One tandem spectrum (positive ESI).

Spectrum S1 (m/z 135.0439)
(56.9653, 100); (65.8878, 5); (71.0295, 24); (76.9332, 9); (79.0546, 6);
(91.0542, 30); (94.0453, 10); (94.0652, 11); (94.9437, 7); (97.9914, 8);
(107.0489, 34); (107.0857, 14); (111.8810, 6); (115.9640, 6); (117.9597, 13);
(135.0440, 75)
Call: Ion formula C8H7O2+; adduct and structure open. Retention time: 2.8 min.

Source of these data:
Instrument: Q Exactive
Sample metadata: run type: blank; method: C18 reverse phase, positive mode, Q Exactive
Project: ONR Primary - plasma
Tags: sleep, GNPS, plasma, metabolomics
